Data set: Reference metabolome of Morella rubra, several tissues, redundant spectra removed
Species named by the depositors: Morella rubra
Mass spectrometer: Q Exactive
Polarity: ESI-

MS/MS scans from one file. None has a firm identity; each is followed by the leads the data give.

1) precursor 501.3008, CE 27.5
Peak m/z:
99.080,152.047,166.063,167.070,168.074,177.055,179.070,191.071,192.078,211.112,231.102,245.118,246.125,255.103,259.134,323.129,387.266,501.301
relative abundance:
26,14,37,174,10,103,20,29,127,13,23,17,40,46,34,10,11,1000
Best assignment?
Formula candidates: C27H42N4O3P-, score 0.12. By mass alone: 152.047 C6H6N3O2-.

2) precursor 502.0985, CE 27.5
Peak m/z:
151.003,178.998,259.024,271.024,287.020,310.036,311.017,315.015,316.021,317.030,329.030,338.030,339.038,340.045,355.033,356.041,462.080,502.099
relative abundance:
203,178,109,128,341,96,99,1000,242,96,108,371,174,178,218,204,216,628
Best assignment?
Mass differences fit C6H10O4 to 356.041, C6H10O5 to 340.045.

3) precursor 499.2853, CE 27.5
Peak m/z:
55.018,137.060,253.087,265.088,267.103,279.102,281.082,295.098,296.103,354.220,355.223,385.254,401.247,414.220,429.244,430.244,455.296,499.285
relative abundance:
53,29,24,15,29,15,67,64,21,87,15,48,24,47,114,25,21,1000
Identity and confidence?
Mass differences fit CO2 to 455.296.

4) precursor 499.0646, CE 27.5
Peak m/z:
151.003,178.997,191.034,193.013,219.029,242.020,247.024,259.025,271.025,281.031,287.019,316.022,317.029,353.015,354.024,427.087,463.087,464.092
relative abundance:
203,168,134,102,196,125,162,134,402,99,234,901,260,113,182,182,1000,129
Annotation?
Composition C21H20ClO12-; not identified further. Class: Flavonoids.
Annotated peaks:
m/z 353.015 C14H9O11- (loss of C7H11ClO)
m/z 317.029 C9H14ClO10- (loss of C12H6O2)
m/z 316.022 C15H8O8-•
m/z 281.031 C12H9O8-
m/z 259.025 C13H7O6-
m/z 247.024 C12H7O6-
m/z 219.029 C11H7O5-

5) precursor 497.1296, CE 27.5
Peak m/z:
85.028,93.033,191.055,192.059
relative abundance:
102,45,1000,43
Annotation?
Likely formula C22H26O13 ([M-H]-, ion C22H25O13-).
Annotated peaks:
m/z 191.055 C7H11O6-

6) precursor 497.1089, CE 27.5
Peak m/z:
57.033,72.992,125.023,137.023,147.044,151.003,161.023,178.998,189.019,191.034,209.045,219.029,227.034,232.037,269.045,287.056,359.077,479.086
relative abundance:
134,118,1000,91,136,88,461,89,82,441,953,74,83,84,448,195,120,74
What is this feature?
Best ion formula, uncertain: C25H21O11-.
Chance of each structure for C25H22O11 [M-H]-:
Silyamandin, COc1cc(C2C(C(=O)O)C=C(C3Oc4cc(O)cc(O)c4C(=O)C3O)C3C(=O)OCC32)ccc1O: 15%
not listed: 85%
Annotated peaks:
m/z 359.077 C18H15O8- (loss of C7H6O3)
m/z 287.056 C15H11O6-
m/z 269.045 C15H9O5-
m/z 227.034 C13H7O4-
m/z 209.045 C10H9O5-
m/z 191.034 C10H7O4-

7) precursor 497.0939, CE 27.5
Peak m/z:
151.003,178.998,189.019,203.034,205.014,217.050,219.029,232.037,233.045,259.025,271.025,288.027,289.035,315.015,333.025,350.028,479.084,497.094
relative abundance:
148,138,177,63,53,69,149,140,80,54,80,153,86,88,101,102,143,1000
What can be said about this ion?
Best ion formula, uncertain: C21H21O14-.
Annotated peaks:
m/z 497.094 C21H21O14- (precursor)
m/z 479.084 C21H19O13- (loss of H2O)
m/z 350.028 C15H10O10-•
m/z 333.025 C15H9O9- (loss of C6H12O5)
m/z 289.035 C14H9O7-
m/z 288.027 C14H8O7-•
m/z 259.025 C13H7O6-
m/z 233.045 C12H9O5-
m/z 232.037 C12H8O5-•
m/z 219.029 C11H7O5-
m/z 217.050 C12H9O4-
m/z 203.034 C11H7O4-

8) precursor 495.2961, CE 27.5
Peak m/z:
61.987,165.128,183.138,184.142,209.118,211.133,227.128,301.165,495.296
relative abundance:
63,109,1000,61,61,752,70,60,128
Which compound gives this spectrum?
Best ion formula, uncertain: C27H43O8-.
Annotated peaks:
m/z 495.296 C27H43O8- (precursor)
m/z 301.165 C15H25O6- (loss of C12H18O2)
m/z 227.128 C12H19O4-
m/z 211.133 C12H19O3-
m/z 209.118 C12H17O3-
m/z 183.138 C11H19O2-
m/z 165.128 C11H17O-

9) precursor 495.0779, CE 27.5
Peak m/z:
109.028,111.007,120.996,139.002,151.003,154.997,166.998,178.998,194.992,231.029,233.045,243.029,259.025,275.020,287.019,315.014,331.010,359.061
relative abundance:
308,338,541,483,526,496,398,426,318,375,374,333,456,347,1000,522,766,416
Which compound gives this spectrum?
Formula candidates: C16H24N4O8PS2-, score 0.18. Mass differences fit C6H12O6 to 315.014.

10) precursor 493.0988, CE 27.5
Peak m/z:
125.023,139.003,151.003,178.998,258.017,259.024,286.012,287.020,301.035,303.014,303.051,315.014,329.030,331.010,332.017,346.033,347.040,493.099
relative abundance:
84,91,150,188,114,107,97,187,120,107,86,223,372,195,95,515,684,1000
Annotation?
Tentatively COc1cc(O)c2c(=O)c(OC3OC(C)C(O)C(O)C3O)c(-c3cc(O)c(O)c(O)c3)oc2c1O or a related isomer (C22H22O13, [M-H]-).
Annotated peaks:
m/z 493.099 C22H21O13- (precursor)
m/z 347.040 C16H11O9- (loss of C6H10O4)
m/z 346.033 C16H10O9-•
m/z 332.017 C15H8O9-•
m/z 329.030 C16H9O8- (loss of C6H12O5)
m/z 303.051 C15H11O7- (loss of C7H10O6)
m/z 301.035 C15H9O7- (loss of C7H12O6)
m/z 259.024 C13H7O6-

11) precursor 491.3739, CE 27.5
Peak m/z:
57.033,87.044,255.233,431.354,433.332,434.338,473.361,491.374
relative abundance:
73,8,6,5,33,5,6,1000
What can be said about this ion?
Composition C30H51O5-; not identified further.

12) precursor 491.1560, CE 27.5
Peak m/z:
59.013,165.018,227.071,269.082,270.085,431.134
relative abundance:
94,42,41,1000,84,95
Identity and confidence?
Tentatively Strobopinin 7-galactoside, Cc1c(OC2OC(CO)C(O)C(O)C2O)cc2c(c1O)C(=O)CC(c1ccccc1)O2 or a related isomer (C22H24O9, [M+CH3COO]-). Class: Flavonoids.
Chance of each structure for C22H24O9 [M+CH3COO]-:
Strobopinin 7-galactoside, Cc1c(OC2OC(CO)C(O)C(O)C2O)cc2c(c1O)C(=O)CC(c1ccccc1)O2: 14%
Pinostrobin 5-glucoside, COc1cc2c(c(OC3OC(CO)C(O)C(O)C3O)c1)C(=O)CC(c1ccccc1)O2: 4%
not listed: 82%
Annotated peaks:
m/z 431.134 C22H23O9- (loss of C2H4O2)
m/z 269.082 C16H13O4-
m/z 227.071 C14H11O3-

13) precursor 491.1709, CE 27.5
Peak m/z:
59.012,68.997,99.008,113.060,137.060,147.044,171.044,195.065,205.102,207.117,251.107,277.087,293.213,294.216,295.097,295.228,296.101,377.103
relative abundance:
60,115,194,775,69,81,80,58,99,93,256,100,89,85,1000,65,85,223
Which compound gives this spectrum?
Best ion formula, uncertain: C28H27O8-.
Annotated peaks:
m/z 377.103 C22H17O6- (loss of C6H10O2)
m/z 295.097 C18H15O4- (loss of C10H12O4)
m/z 277.087 C18H13O3-
m/z 251.107 C17H15O2-
m/z 207.117 C16H15-
m/z 205.102 C16H13-
m/z 137.060 C8H9O2-

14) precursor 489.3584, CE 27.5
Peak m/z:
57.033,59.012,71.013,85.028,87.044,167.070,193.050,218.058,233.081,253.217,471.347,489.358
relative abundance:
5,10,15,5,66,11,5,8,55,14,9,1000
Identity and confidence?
Best ion formula, uncertain: C30H49O5-.

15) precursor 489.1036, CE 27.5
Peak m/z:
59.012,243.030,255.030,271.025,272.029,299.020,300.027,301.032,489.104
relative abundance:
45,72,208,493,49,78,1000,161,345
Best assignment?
Tentatively CC(=O)OC1C(C)OC(Oc2c(-c3ccc(O)c(O)c3)oc3cc(O)cc(O)c3c2=O)C(O)C1O or a related isomer (C23H22O12, [M-H]-). Class: Flavonoids.
Annotated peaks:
m/z 489.104 C23H21O12- (precursor)
m/z 300.027 C15H8O7-•
m/z 243.030 C13H7O5-

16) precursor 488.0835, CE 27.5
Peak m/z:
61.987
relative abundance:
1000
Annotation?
Reads as inorganic or metal-containing ion.

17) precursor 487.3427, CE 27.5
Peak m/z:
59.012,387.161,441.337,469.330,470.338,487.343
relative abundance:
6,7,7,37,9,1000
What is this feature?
Composition C30H47O5-; not identified further.

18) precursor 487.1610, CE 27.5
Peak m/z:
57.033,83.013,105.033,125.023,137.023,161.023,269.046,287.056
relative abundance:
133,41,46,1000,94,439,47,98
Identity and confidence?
Formula candidates: C24H25F2N4O3S-, score 0.09.

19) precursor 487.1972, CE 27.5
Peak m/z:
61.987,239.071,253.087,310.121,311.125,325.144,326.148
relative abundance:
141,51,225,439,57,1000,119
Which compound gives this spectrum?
Best ion formula, uncertain: C26H31O9-.
Annotated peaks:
m/z 325.144 C20H21O4- (loss of C6H10O5)
m/z 310.121 C19H18O4-•
m/z 253.087 C16H13O3-
m/z 239.071 C15H11O3-

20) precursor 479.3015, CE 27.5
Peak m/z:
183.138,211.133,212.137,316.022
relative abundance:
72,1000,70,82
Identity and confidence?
Likely formula C27H44O7 ([M-H]-, ion C27H43O7-).
Annotated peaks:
m/z 211.133 C12H19O3-
m/z 183.138 C11H19O2-

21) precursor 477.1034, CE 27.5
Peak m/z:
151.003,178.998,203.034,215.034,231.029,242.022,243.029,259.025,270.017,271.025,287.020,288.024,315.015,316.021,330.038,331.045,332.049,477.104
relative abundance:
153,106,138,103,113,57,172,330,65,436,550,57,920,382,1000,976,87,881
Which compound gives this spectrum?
Tentatively 3'-O-methyltricetin 3-O-rhamnopyranoside, COc1cc(-c2oc3cc(O)cc(O)c3c(=O)c2OC2OC(C)C(O)C(O)C2O)cc(O)c1O or a related isomer (C22H22O12, [M-H]-). Class: Flavonoids.
Annotated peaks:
m/z 477.104 C22H21O12- (precursor)
m/z 331.045 C16H11O8- (loss of C6H10O4)
m/z 330.038 C16H10O8-•
m/z 259.025 C13H7O6-
m/z 243.029 C13H7O5-
m/z 231.029 C12H7O5-
m/z 215.034 C12H7O4-
m/z 203.034 C11H7O4-

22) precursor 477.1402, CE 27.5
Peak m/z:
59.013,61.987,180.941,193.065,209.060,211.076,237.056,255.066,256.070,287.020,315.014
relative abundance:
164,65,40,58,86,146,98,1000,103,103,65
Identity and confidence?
Likely formula C23H26O11 ([M-H]-, ion C23H25O11-).
Annotated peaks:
m/z 255.066 C15H11O4-
m/z 237.056 C15H9O3-
m/z 211.076 C14H11O2-
m/z 209.060 C14H9O2-
m/z 193.065 C14H9O-

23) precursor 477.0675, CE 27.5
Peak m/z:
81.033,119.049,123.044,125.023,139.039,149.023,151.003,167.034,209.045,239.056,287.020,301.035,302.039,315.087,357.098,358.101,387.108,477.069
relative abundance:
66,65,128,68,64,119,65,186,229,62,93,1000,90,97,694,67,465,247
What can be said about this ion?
Tentatively Quercetin-3-O-glucuronide, O=C(O)C1OC(Oc2c(-c3ccc(O)c(O)c3)oc3cc(O)cc(O)c3c2=O)C(O)C(O)C1O or a related isomer (C21H18O13, [M-H]-). Class: Flavonoids.
Annotated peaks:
m/z 477.069 C21H17O13- (precursor)
m/z 315.087 C17H15O6- (loss of C4H2O7)
m/z 301.035 C15H9O7- (loss of C6H8O6)
m/z 239.056 C11H11O6-
m/z 209.045 C10H9O5-
m/z 167.034 C8H7O4-

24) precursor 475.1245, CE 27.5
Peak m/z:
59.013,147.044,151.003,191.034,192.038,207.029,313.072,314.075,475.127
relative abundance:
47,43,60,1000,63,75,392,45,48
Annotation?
Best ion formula, uncertain: C23H23O11-.
Annotated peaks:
m/z 475.127 C23H23O11- (precursor)
m/z 313.072 C17H13O6- (loss of C6H10O5)
m/z 207.029 C10H7O5-
m/z 191.034 C10H7O4-

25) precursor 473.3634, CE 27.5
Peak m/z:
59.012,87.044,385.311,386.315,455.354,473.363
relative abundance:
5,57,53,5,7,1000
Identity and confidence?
Composition C30H49O4-; not identified further.
Annotated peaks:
m/z 473.363 C30H49O4- (precursor)
m/z 455.354 C30H47O3- (loss of H2O)
m/z 385.311 C26H41O2- (loss of C4H8O2)
